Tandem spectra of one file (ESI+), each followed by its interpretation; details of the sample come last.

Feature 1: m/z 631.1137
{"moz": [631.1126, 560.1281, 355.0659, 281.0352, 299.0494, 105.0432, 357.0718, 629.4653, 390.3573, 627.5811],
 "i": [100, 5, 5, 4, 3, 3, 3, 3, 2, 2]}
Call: Reads as inorganic or metal-containing ion. A better scan would help confirm this. Confidence 0.77. Observed at 10.0 min.

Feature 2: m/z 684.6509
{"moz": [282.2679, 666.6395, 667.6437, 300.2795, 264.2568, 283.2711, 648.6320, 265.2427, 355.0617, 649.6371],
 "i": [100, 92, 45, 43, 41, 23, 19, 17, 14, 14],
 "ion": ["", "C42H84NO4+", "", "", "", "", "C42H82NO3+", "", "", ""]}
Call: Best ion formula, uncertain: C42H86NO5+. Likely class: Sphingolipids. Confidence 0.80. Observed at 9.0 min.

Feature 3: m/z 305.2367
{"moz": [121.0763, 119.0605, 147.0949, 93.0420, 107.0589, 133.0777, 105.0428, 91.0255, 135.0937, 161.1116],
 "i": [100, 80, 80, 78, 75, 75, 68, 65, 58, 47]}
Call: No confident formula. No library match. Observed at 6.7 min.

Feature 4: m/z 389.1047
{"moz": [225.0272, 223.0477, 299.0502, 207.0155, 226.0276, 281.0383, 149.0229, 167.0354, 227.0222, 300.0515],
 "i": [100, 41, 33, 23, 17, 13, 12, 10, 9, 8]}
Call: No confident formula. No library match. Observed at 5.6 min.

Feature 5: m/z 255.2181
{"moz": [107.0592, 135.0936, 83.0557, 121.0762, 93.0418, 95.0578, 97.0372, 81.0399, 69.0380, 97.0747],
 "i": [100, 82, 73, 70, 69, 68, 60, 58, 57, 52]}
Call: No confident formula. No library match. Observed at 6.5 min.

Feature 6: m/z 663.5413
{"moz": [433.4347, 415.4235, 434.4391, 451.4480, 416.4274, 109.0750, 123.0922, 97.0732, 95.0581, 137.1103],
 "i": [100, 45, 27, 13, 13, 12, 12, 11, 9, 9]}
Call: By mass alone: 123.0922 C7H11N2+. No confident formula. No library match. Observed at 7.0 min.

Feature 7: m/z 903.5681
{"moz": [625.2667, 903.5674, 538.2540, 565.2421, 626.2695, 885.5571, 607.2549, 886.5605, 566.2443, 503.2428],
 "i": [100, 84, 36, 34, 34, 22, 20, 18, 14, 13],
 "ion": ["C35H37N4O7+", "precursor", "", "C33H33N4O5+", "", "C55H73N4O6+", "C35H35N4O6+", "", "", ""]}
Call: [M+H]+ of C55H74N4O7; a weak lead is C=Cc1c(C)c2cc3nc(c4c5nc(cc6[nH]c(cc1[nH]2)c(C)c6CC)C(C)=C5C(=O)OC4(O)C(=O)OC)C(CCC(=O)OCC=C(C)CCCC(C)CCCC(C)CCCC(C)C)C3C or something close to it. Another ion of the same compound would help confirm this. Confidence 0.62. Observed at 11.9 min.

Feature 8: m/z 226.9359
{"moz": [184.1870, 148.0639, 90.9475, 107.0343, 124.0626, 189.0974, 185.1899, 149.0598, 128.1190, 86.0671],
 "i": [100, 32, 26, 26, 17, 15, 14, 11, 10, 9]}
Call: Reads as inorganic or metal-containing ion. A better scan would help confirm this. Confidence 0.68. Observed at 12.2 min.

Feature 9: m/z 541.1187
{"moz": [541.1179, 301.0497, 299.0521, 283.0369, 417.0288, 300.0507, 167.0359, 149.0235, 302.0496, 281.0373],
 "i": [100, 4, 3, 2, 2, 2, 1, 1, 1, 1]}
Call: Formula candidates: C17H26N4O14P+ 0.09. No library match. Observed at 9.4 min.

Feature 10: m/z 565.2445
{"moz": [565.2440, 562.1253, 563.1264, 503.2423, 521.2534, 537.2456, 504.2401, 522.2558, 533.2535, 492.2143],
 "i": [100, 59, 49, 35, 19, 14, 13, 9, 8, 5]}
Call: Neutral losses: CO to 537.2456, CO2 to 521.2534. No confident formula. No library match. Observed at 7.3 min.

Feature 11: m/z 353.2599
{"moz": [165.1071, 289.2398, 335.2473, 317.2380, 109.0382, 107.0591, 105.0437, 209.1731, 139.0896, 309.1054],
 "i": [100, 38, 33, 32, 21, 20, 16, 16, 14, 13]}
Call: Neutral losses: H2O to 335.2473, 2 H2O to 317.2380, CH2O2 + H2O to 289.2398. No confident formula. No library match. Observed at 5.5 min.

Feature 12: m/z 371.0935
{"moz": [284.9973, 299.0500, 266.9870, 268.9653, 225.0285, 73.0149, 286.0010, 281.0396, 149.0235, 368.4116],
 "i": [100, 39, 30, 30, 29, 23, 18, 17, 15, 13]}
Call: Reads as iron adduct ion (FeC14H23N2O6+). A better scan would help confirm this. Confidence 0.60. Observed at 8.4 min.

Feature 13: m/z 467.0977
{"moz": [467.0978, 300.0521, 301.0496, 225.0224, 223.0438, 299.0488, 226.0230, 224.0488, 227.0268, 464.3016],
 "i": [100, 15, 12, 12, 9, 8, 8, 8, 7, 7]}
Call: Reads as inorganic or metal-containing ion. A better scan would help confirm this. Confidence 0.71. Observed at 8.9 min.

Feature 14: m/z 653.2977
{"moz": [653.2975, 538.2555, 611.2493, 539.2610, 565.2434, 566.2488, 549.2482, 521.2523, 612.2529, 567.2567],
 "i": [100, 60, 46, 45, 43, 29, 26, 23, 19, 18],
 "ion": ["precursor", "", "C34H35N4O7+", "C32H35N4O4+", "C33H33N4O5+", "", "C33H33N4O4+", "", "", "C33H35N4O5+"]}
Call: C37H41N4O7+; most likely C37H40N4O7 as [M+H]+. No structure assigned. Confidence 0.83. Observed at 7.1 min.

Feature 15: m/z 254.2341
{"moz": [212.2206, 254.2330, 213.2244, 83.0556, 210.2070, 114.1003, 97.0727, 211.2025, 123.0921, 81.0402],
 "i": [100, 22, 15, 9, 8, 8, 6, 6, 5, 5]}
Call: Neutral losses: C2H2O to 212.2206. By mass alone: 123.0921 C7H11N2+. No confident formula. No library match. Observed at 12.2 min.

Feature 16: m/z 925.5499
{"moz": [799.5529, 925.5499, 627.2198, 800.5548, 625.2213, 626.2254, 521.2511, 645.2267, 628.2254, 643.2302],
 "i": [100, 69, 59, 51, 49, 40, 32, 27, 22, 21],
 "ion": ["", "precursor", "C35H32N4NaO6+", "", "C38H34NaO7+", "C36H33N3NaO6+", "", "C35H34N4NaO7+", "", ""]}
Call: [M+Na]+ of C55H74N4O7; a weak lead is C=Cc1c(C)c2cc3nc(c4c5nc(cc6[nH]c(cc1[nH]2)c(C)c6CC)C(C)=C5C(=O)OC4(O)C(=O)OC)C(CCC(=O)OCC=C(C)CCCC(C)CCCC(C)CCCC(C)C)C3C or something close to it. A better scan would help confirm this. Confidence 0.65. Observed at 11.9 min.
Candidates for C55H74N4O7 [M+Na]+, with the chance of each: C=Cc1c(C)c2cc3nc(c4c5nc(cc6[nH]c(cc1[nH]2)c(C)c6CC)C(C)=C5C(=O)OC4(O)C(=O)OC)C(CCC(=O)OCC=C(C)CCCC(C)CCCC(C)CCCC(C)C)C3C: 65% | none of these: 35%

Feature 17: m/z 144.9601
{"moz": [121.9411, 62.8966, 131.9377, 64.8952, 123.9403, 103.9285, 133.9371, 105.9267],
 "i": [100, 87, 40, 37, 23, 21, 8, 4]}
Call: Reads as inorganic or metal-containing ion. Confidence 0.80. Observed at 12.2 min.

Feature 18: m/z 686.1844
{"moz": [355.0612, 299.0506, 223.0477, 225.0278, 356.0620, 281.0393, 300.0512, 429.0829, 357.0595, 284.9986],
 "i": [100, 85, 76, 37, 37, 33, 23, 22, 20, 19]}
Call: Formula candidates: C29H37NO16P+ 0.26. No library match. Observed at 9.1 min.

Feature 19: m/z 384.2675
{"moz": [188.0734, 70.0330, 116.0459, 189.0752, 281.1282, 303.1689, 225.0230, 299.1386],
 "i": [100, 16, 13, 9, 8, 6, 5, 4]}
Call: Best ion formula, uncertain: C23H34N3O2+. Some main peaks are unassigned, so the spectrum may be mixed. Observed at 5.8 min.

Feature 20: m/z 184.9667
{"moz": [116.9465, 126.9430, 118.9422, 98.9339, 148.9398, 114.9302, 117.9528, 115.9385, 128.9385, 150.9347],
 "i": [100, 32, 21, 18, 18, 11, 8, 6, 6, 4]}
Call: Reads as inorganic or metal-containing ion. Confidence 0.80. Observed at 12.3 min.

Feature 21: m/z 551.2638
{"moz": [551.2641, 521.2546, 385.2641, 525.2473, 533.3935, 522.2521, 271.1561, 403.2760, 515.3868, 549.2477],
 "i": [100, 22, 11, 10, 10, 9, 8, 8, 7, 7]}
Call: Neutral losses: CH2O to 521.2546. No confident formula. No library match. Observed at 5.4 min.

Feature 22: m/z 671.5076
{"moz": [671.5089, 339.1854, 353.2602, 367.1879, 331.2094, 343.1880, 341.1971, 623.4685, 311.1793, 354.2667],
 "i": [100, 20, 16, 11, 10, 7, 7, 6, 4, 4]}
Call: Best ion formula, uncertain: C36H72NaO9+. Another ion of the same compound would help confirm this. Observed at 6.6 min.

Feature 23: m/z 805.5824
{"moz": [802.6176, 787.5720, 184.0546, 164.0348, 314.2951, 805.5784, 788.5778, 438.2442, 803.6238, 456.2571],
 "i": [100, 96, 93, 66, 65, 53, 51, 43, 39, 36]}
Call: Neutral losses: H2O to 787.5720. No confident formula. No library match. Observed at 8.3 min.

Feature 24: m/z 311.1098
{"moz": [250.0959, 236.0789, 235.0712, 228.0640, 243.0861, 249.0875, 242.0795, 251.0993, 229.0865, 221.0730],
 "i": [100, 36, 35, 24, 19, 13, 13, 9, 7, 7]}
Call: Reads as metal adduct ion. Confidence 0.61. Observed at 6.7 min.

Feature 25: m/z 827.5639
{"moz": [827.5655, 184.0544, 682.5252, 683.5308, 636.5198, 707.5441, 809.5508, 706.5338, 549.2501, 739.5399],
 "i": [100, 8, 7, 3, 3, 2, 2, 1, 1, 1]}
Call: Neutral losses: H2O to 809.5508. No confident formula. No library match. Observed at 8.3 min.

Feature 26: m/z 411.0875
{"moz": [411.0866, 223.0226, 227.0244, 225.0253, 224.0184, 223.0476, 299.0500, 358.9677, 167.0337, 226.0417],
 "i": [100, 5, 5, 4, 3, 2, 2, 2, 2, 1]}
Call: Formula candidates: C17H19N2O8S+ 0.08. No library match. Observed at 5.6 min.

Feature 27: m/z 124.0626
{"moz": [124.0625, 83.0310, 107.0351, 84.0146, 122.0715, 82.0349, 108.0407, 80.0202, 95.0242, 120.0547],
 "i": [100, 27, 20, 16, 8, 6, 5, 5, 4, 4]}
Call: Best ion formula, uncertain: C4H6N5+. Possibly formed in the source. Observed at 12.2 min.

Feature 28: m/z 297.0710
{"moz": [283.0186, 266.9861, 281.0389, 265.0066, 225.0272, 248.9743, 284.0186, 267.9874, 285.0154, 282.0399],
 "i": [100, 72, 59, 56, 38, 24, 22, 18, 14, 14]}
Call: Reads as metal adduct ion. Confidence 0.70. Observed at 6.4 min.

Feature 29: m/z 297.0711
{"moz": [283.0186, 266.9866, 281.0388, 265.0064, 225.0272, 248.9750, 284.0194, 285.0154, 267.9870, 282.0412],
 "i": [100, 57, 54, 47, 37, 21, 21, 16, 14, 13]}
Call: Reads as metal adduct ion. Confidence 0.70. Observed at 5.6 min.

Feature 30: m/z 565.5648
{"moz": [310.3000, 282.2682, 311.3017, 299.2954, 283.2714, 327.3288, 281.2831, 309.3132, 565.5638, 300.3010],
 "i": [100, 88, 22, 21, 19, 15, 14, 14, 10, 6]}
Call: Formula candidates: C36H73N2O2+ 0.09. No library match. Observed at 11.3 min.

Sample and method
Sample origin: Cyanobacteria
Instrument: maXis
Preparation in this study: Extracts and SPE fractions; UltiMate 3000 UPLC, Kinetex 1.7 um C18 column (50x2.1 mm), maXis Impact HD Q-TOF with ESI, Bruker.
Run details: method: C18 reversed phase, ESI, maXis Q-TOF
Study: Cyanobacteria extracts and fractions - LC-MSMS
Keywords: Cyanobacteria
